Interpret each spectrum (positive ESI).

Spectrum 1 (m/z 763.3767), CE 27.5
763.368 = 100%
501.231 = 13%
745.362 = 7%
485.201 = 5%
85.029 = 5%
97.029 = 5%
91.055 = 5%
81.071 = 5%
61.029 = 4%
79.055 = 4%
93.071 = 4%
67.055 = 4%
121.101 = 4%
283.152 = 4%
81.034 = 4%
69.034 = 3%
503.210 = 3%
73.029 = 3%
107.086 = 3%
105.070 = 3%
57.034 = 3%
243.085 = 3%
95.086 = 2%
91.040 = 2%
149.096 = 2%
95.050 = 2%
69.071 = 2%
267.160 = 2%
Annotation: Small ions: 149.096 C10H13O+, 121.101 C9H13+, 107.086 C8H11+, 105.070 C8H9+, 91.040 C3H7O3+.

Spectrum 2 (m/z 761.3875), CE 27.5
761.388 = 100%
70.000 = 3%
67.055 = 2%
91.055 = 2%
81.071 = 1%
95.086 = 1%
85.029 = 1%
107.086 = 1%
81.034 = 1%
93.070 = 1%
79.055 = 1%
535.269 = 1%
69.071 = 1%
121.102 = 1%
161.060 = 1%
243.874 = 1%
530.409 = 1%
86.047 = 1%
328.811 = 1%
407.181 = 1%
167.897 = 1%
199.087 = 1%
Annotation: Small ions: 121.102 C9H13+, 107.086 C8H11+, 95.086 C7H11+, 93.070 C7H9+, 85.029 C4H5O2+.

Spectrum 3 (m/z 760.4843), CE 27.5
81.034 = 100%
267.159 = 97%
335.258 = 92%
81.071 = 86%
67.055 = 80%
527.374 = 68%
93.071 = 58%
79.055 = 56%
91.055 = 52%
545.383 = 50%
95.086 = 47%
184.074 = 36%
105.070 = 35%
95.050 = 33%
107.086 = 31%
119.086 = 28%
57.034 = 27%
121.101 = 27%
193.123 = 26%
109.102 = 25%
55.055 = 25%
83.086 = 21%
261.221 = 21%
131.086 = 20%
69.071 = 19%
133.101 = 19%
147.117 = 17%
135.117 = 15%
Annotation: Small ions: 147.117 C11H15+, 135.117 C10H15+, 133.101 C10H13+, 131.086 C10H11+, 121.101 C9H13+, 119.086 C9H11+, 109.102 C8H13+, 107.086 C8H11+, 105.070 C8H9+, 95.086 C7H11+.

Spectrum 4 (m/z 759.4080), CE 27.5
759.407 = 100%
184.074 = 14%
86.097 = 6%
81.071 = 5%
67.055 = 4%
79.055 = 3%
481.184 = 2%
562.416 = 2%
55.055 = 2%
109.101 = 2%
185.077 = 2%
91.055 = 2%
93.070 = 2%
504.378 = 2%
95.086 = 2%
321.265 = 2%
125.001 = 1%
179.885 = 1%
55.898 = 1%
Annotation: Small ions: 109.101 C8H13+, 95.086 C7H11+, 93.070 C7H9+.

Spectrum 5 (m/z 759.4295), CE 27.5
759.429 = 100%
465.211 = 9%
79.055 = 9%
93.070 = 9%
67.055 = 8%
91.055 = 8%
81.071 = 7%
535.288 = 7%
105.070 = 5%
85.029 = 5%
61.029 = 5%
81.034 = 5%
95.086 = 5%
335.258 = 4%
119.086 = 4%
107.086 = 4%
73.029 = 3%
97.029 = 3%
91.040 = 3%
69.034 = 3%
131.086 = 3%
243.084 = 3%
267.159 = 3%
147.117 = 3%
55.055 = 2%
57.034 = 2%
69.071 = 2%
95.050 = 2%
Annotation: Likely formula C40H64O12 ([M+Na]+, ion C40H64NaO12+).
Peaks:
  55.055: C4H7+
  57.034: C3H5O+
  61.029: C2H5O2+
  67.055: C5H7+
  69.034: C4H5O+
  69.071: C5H9+
  73.029: C3H5O2+
  79.055: C6H7+
  81.034: C5H5O+
  81.071: C6H9+
  85.029: C4H5O2+
  91.040: C3H7O3+
  91.055: C7H7+
  93.070: C7H9+
  95.050: C6H7O+
  95.086: C7H11+
  97.029: C5H5O2+
  105.070: C8H9+
  107.086: C8H11+
  119.086: C9H11+
  131.086: C10H11+
  147.117: C11H15+
  243.084: C9H16NaO6+
  267.159: C15H23O4+
  465.211: C22H34NaO9+
  535.288: C27H44NaO9+
  759.429: C40H64NaO12+ (precursor)
Structure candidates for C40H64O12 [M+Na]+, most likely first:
  Nonactin, CC1CC2CCC(O2)C(C)C(=O)OC(C)CC2CCC(O2)C(C)C(=O)OC(C)CC2CCC(O2)C(C)C(=O)OC(C)CC2CCC(O2)C(C)C(=O)O1 (0.10)
  other (0.90)

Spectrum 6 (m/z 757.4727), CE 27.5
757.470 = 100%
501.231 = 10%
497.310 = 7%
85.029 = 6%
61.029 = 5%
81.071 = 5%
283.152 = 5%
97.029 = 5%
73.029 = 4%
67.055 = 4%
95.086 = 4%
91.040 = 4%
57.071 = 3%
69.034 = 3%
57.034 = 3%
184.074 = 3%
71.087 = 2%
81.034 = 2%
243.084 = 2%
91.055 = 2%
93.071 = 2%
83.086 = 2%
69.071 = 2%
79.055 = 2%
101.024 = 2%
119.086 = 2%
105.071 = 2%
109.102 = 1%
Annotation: Likely formula C38H70O13 ([M+Na]+, ion C38H70NaO13+).
Peaks:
  57.034: C3H5O+
  57.071: C4H9+
  61.029: C2H5O2+
  67.055: C5H7+
  69.034: C4H5O+
  69.071: C5H9+
  71.087: C5H11+
  73.029: C3H5O2+
  79.055: C6H7+
  81.034: C5H5O+
  81.071: C6H9+
  83.086: C6H11+
  85.029: C4H5O2+
  91.040: C3H7O3+
  91.055: C7H7+
  93.071: C7H9+
  95.086: C7H11+
  97.029: C5H5O2+
  101.024: C4H5O3+
  105.071: C8H9+
  109.102: C8H13+
  119.086: C9H11+
  184.074: C9H12O4+•
  243.084: C9H16NaO6+
  283.152: C13H24NaO5+
  497.310: C25H46NaO8+
  501.231: C22H38NaO11+
  757.470: C38H70NaO13+ (precursor)

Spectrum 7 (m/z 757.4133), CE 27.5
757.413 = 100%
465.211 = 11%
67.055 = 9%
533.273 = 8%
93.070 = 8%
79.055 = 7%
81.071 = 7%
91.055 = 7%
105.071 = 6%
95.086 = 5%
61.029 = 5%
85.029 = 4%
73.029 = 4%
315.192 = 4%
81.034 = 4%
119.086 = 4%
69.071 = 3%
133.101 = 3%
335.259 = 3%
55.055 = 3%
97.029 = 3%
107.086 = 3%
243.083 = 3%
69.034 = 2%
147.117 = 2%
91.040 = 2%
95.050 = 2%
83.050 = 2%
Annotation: Small ions: 147.117 C11H15+, 133.101 C10H13+, 119.086 C9H11+, 97.029 C5H5O2+, 95.086 C7H11+, 95.050 C6H7O+, 93.070 C7H9+, 91.055 C7H7+.

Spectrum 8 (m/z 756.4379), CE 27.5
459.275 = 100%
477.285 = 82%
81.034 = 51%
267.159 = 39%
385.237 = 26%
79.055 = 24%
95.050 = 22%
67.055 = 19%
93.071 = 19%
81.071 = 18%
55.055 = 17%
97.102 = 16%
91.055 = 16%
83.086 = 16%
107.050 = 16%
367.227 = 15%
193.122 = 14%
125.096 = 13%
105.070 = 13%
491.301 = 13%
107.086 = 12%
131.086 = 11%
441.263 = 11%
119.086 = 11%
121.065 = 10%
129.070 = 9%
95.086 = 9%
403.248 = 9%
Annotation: Small ions: 131.086 C10H11+, 129.070 C10H9+, 125.096 C8H13O+, 121.065 C8H9O+, 119.086 C9H11+, 107.086 C8H11+, 107.050 C7H7O+, 105.070 C8H9+, 97.102 C7H13+, 95.086 C7H11+, 95.050 C6H7O+, 93.071 C7H9+.

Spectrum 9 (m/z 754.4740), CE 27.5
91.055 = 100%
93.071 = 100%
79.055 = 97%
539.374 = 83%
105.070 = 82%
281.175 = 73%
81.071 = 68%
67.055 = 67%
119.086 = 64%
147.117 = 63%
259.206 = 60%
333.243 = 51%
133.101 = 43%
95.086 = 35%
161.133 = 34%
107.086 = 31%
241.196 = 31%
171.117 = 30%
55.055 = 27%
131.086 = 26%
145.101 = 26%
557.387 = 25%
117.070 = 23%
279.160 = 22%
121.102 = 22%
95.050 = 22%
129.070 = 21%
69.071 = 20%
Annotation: Small ions: 171.117 C13H15+, 161.133 C12H17+, 147.117 C11H15+, 145.101 C11H13+, 133.101 C10H13+, 131.086 C10H11+, 129.070 C10H9+, 121.102 C9H13+, 119.086 C9H11+, 117.070 C9H9+, 107.086 C8H11+, 105.070 C8H9+, 95.086 C7H11+, 93.071 C7H9+.

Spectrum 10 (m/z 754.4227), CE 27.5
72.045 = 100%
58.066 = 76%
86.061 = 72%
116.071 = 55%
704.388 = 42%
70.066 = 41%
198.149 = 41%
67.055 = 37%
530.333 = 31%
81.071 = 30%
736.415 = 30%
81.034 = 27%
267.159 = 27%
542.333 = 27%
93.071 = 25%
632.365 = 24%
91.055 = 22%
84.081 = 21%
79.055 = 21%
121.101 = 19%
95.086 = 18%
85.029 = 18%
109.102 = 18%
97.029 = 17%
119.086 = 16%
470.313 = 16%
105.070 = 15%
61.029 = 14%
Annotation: Small ions: 121.101 C9H13+, 119.086 C9H11+, 116.071 C5H10NO2+, 109.102 C8H13+, 105.070 C8H9+.

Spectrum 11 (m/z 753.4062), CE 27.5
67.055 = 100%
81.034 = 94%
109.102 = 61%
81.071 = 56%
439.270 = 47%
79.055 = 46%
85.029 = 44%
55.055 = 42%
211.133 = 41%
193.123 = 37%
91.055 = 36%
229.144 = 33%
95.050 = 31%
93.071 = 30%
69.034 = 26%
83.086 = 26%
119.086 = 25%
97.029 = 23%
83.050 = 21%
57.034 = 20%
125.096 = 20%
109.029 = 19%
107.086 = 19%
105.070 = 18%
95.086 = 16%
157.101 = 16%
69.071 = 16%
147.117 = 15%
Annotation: Small ions: 157.101 C12H13+, 147.117 C11H15+, 125.096 C8H13O+, 119.086 C9H11+, 109.102 C8H13+, 109.029 C6H5O2+, 107.086 C8H11+, 105.070 C8H9+, 95.086 C7H11+.

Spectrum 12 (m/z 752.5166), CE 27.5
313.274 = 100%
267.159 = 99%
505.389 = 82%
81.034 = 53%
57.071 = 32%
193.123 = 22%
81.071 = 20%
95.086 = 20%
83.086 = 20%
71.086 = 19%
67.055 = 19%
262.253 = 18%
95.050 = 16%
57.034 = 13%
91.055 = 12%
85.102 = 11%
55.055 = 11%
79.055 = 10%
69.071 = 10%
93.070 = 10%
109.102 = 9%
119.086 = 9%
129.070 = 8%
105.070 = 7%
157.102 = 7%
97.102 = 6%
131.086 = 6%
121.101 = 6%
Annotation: Small ions: 131.086 C10H11+, 129.070 C10H9+, 121.101 C9H13+, 119.086 C9H11+, 109.102 C8H13+, 105.070 C8H9+, 95.086 C7H11+, 95.050 C6H7O+, 93.070 C7H9+.

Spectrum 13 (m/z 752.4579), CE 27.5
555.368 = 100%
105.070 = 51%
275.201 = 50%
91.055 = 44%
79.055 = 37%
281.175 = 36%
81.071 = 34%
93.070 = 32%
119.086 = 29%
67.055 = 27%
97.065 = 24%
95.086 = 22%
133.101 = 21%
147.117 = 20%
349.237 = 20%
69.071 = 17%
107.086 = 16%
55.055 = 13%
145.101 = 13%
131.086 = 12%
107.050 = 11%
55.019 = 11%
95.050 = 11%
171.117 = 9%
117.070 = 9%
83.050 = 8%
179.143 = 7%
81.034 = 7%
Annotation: Ion formula probably C40H66NO12+.
Peaks:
  55.019: C3H3O+
  55.055: C4H7+
  67.055: C5H7+
  69.071: C5H9+
  79.055: C6H7+
  81.034: C5H5O+
  81.071: C6H9+
  83.050: C5H7O+
  91.055: C7H7+
  93.070: C7H9+
  95.050: C6H7O+
  95.086: C7H11+
  97.065: C6H9O+
  105.070: C8H9+
  107.050: C7H7O+
  107.086: C8H11+
  117.070: C9H9+
  119.086: C9H11+
  131.086: C10H11+
  133.101: C10H13+
  145.101: C11H13+
  147.117: C11H15+
  171.117: C13H15+
  179.143: C12H19O+
  275.201: C18H27O2+
  281.175: C16H25O4+
  349.237: C21H33O4+
  555.368: C34H51O6+ loss of C6H15NO6

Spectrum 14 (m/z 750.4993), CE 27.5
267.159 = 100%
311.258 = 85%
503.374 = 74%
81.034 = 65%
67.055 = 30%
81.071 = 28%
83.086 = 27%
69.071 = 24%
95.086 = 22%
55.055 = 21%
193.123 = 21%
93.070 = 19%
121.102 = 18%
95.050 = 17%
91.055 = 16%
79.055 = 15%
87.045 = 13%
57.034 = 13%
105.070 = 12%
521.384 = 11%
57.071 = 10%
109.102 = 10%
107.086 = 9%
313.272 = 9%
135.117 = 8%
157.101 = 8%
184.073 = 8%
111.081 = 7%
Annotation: Small ions: 157.101 C12H13+, 135.117 C10H15+, 121.102 C9H13+, 111.081 C7H11O+, 109.102 C8H13+, 107.086 C8H11+, 105.070 C8H9+, 95.086 C7H11+, 95.050 C6H7O+, 93.070 C7H9+, 91.055 C7H7+. Tentative formulas, best first: C42H74NO6P2+ 0.16.

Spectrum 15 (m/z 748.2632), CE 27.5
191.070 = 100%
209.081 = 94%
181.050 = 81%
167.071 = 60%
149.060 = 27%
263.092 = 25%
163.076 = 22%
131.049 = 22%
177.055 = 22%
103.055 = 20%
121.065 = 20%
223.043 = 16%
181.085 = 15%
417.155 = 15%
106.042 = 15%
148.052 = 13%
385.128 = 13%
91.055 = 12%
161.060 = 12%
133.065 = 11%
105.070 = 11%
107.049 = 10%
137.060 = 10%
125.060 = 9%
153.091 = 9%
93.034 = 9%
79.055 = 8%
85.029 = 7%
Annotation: Small ions: 167.071 C9H11O3+, 153.091 C9H13O2+, 125.060 C7H9O2+, 121.065 C8H9O+, 107.049 C7H7O+, 105.070 C8H9+, 103.055 C8H7+, 91.055 C7H7+.

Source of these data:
Study organism: Rhynchosia volubilis
Acquired on: Q Exactive
Title: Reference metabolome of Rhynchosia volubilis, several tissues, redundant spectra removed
